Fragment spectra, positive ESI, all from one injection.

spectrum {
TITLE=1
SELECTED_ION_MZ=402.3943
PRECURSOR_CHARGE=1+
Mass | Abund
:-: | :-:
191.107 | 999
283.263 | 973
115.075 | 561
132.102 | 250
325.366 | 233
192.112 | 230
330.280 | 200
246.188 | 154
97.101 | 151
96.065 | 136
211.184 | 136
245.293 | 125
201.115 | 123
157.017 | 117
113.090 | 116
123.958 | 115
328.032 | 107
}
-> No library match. Formula candidates: C24H52NO3+, score 0.25. Fragments with one fitting formula: 132.102 C6H14NO2+, 115.075 C6H11O2+, 97.101 C7H13+. Observed at 2338 s.

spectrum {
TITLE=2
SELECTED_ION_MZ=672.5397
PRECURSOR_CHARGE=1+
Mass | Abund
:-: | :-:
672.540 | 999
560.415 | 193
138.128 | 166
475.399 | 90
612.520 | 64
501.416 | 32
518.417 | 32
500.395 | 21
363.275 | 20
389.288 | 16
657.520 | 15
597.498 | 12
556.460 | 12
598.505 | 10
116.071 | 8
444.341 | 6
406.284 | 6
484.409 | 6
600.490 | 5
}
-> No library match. Formula candidates: C38H74NO8+, score 0.87. The first would be C38H73NO8 as [M+H]+. Assuming C38H74NO8+: fragments: 612.520 C36H70NO6+, 598.505 C35H68NO6+, 560.415 C30H58NO8+, 501.416 C29H57O6+, 500.395 C28H54NO6+, 475.399 C27H55O6+, 389.288 C21H41O6+, 363.275 C19H39O6+, 138.128 C9H16N+, 116.071 C5H10NO2+. Mass differences fit C2H4O2 to 612.520. Observed at 2340 s.

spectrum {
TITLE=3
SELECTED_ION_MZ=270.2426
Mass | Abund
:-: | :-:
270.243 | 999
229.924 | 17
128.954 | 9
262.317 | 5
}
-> Best ion formula, uncertain: C16H32NO2+. Observed at 2342 s.

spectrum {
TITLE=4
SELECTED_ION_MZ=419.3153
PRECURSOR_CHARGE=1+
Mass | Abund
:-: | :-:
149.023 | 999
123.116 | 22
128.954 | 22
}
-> Ion C26H43O4+, likely [M+H]+ of C26H42O4; structure open. Observed at 2344 s.
Candidates for C26H42O4 [M+H]+, with the chance of each: Diisononyl phthalate, CC(C)CCCCCCOC(=O)c1ccccc1C(=O)OCCCCCCC(C)C, p=0.13; Octyl decyl phthalate, CCCCCCCCCCOC(=O)c1ccccc1C(=O)OCCCCCCCC, p=0.07; 2-O-(5-methylhexyl) 1-O-undecyl benzene-1,2-dicarboxylate, CCCCCCCCCCCOC(=O)c1ccccc1C(=O)OCCCCC(C)C, p=0.05; 1-O-dodecyl 2-O-(4-methylpentyl) benzene-1,2-dicarboxylate, CCCCCCCCCCCCOC(=O)c1ccccc1C(=O)OCCCC(C)C, p=0.05; Dinonyl phthalate, CCCCCCCCCOC(=O)c1ccccc1C(=O)OCCCCCCCCC, p=0.05; none of these, p=0.65
Assigned peaks: m/z 149.023 C8H5O3+

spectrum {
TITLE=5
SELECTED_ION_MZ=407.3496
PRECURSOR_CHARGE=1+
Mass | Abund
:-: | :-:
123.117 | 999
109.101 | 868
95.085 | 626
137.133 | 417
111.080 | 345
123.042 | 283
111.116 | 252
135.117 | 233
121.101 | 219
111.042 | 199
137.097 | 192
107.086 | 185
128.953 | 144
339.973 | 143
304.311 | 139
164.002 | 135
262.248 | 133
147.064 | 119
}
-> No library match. Formula candidates: C24H48NaO3+, score 0.13. Fragments with one fitting formula: 137.133 C10H17+, 135.117 C10H15+, 123.117 C9H15+, 121.101 C9H13+, 111.116 C8H15+, 109.101 C8H13+, 107.086 C8H11+, 95.085 C7H11+. Observed at 2368 s.

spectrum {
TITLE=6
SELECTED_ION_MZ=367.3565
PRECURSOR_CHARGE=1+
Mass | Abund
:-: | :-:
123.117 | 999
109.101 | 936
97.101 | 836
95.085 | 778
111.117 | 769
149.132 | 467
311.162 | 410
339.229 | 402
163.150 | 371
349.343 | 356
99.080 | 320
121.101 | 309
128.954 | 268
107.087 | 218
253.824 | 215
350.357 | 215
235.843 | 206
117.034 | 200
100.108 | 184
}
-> Ion C24H47O2+, likely [M+H]+ of C24H46O2; structure open. Observed at 2376 s.
Assigned peaks: m/z 149.132 C11H17+; m/z 123.117 C9H15+; m/z 121.101 C9H13+; m/z 111.117 C8H15+; m/z 109.101 C8H13+; m/z 99.080 C6H11O+; m/z 97.101 C7H13+; m/z 95.085 C7H11+

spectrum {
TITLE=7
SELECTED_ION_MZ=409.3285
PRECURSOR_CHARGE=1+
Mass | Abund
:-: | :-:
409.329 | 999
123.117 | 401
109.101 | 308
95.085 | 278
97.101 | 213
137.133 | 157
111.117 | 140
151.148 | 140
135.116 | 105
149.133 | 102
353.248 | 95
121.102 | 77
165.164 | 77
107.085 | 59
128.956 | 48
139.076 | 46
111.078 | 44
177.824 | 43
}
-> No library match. Formula candidates: C23H46NaO4+, score 0.12. Fragments with one fitting formula: 151.148 C11H19+, 137.133 C10H17+, 135.116 C10H15+, 123.117 C9H15+, 121.102 C9H13+, 111.117 C8H15+, 109.101 C8H13+, 97.101 C7H13+, 95.085 C7H11+. Observed at 2377 s.

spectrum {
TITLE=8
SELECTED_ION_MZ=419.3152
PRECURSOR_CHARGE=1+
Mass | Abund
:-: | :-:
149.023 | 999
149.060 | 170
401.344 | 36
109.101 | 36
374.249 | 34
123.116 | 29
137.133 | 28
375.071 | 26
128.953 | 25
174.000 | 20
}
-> Ion C26H43O4+, likely [M+H]+ of C26H42O4; structure open. Likely class: Benzene and substituted derivatives. Observed at 2408 s.
Candidates for C26H42O4 [M+H]+, with the chance of each: Diisononyl phthalate, CC(C)CCCCCCOC(=O)c1ccccc1C(=O)OCCCCCCC(C)C, p=0.30; Dinonyl phthalate, CCCCCCCCCOC(=O)c1ccccc1C(=O)OCCCCCCCCC, p=0.04; 2-octadecoxycarbonylbenzoic acid, CCCCCCCCCCCCCCCCCCOC(=O)c1ccccc1C(=O)O, p=0.03; none of these, p=0.63
Assigned peaks: m/z 149.060 C9H9O2+; m/z 149.023 C8H5O3+

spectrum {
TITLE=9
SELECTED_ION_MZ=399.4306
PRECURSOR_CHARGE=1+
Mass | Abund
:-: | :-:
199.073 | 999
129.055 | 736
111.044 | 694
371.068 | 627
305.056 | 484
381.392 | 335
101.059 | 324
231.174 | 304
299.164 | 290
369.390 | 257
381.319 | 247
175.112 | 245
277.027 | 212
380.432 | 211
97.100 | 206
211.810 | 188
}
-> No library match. No confident formula. Fragments with one fitting formula: 129.055 C6H9O3+, 111.044 C6H7O2+. Observed at 2410 s.

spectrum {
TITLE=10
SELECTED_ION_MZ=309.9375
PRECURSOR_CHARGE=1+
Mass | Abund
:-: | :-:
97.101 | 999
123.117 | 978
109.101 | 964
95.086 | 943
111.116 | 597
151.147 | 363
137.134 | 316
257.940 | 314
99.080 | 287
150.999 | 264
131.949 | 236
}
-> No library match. No confident formula. Fragments with one fitting formula: 109.101 C8H13+, 99.080 C6H11O+, 97.101 C7H13+, 95.086 C7H11+. Observed at 2412 s.

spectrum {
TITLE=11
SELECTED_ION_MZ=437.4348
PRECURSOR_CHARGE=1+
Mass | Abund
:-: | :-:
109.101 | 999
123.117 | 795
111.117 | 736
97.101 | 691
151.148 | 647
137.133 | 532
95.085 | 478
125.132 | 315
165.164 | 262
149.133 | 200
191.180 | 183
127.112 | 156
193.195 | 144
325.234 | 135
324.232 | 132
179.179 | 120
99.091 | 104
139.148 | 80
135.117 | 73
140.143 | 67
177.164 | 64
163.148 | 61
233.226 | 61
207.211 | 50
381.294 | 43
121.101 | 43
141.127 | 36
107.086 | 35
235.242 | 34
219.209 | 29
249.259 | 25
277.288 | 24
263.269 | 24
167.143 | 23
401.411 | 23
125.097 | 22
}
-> Ion C29H57O2+, likely [M+H]+ of C29H56O2; structure open. Observed at 2422 s.
Assigned peaks: m/z 233.226 C17H29+; m/z 207.211 C15H27+; m/z 193.195 C14H25+; m/z 191.180 C14H23+; m/z 179.179 C13H23+; m/z 177.164 C13H21+; m/z 165.164 C12H21+; m/z 163.148 C12H19+; m/z 151.148 C11H19+; m/z 149.133 C11H17+; m/z 139.148 C10H19+; m/z 137.133 C10H17+; m/z 135.117 C10H15+; m/z 127.112 C8H15O+; m/z 125.132 C9H17+; m/z 123.117 C9H15+; m/z 121.101 C9H13+; m/z 111.117 C8H15+; m/z 109.101 C8H13+; m/z 97.101 C7H13+; m/z 95.085 C7H11+

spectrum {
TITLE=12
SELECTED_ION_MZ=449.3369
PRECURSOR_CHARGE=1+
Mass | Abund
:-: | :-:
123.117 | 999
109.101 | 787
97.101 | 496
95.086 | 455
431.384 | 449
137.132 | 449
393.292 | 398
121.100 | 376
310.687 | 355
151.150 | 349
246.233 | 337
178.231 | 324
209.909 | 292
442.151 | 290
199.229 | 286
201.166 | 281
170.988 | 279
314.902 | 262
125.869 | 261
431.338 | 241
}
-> Best ion formula, uncertain: C26H45N2O4+. Observed at 2430 s.

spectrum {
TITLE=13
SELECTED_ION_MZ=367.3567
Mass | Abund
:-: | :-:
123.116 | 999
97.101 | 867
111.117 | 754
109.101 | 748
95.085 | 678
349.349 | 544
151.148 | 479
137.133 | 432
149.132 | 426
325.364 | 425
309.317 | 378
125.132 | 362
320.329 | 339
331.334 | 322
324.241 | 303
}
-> Tentatively the lipid FA 24:1 (C24H46O2, [M+H]+). Observed at 2435 s.
Assigned peaks: m/z 151.148 C11H19+; m/z 149.132 C11H17+; m/z 137.133 C10H17+; m/z 125.132 C9H17+; m/z 123.116 C9H15+; m/z 111.117 C8H15+; m/z 109.101 C8H13+; m/z 97.101 C7H13+; m/z 95.085 C7H11+

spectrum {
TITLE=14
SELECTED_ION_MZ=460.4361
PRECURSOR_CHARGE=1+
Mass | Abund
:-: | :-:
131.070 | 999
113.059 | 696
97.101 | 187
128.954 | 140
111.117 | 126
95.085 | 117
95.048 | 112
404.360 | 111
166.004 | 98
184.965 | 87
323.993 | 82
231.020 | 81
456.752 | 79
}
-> Best ion formula, uncertain: C27H58NO4+. Observed at 2444 s.
Assigned peaks: m/z 131.070 C6H11O3+; m/z 113.059 C6H9O2+; m/z 111.117 C8H15+; m/z 97.101 C7H13+; m/z 95.085 C7H11+

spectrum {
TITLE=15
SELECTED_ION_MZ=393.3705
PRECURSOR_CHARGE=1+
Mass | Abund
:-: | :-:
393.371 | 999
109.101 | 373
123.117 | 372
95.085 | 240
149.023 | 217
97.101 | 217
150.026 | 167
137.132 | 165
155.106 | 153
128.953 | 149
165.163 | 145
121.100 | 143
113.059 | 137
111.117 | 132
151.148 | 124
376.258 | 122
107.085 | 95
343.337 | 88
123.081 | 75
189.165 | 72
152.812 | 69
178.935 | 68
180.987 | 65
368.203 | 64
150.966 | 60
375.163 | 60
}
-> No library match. No confident formula. Fragments with one fitting formula: 165.163 C12H21+, 155.106 C9H15O2+, 151.148 C11H19+, 137.132 C10H17+, 123.117 C9H15+, 123.081 C8H11O+, 121.100 C9H13+, 111.117 C8H15+, 109.101 C8H13+, 107.085 C8H11+, 97.101 C7H13+, 95.085 C7H11+. Observed at 2455 s.

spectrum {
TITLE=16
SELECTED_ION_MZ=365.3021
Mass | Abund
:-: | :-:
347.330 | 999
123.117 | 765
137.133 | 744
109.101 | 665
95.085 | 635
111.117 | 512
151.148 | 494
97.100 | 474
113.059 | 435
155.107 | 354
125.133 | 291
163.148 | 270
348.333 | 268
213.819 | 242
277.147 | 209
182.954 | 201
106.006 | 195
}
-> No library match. No confident formula. Fragments with one fitting formula: 163.148 C12H19+, 155.107 C9H15O2+, 151.148 C11H19+, 137.133 C10H17+, 125.133 C9H17+, 123.117 C9H15+, 113.059 C6H9O2+, 111.117 C8H15+, 109.101 C8H13+, 95.085 C7H11+. Observed at 2462 s.

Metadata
Organism or sample type: Homo sapiens
Acquired on: LTQ Orbitrap Velos
Method: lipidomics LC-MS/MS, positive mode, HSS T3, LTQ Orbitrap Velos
Material: primary lung fibroblasts
Treatment: icMERS-CoV infection
Time: 0 h
Project: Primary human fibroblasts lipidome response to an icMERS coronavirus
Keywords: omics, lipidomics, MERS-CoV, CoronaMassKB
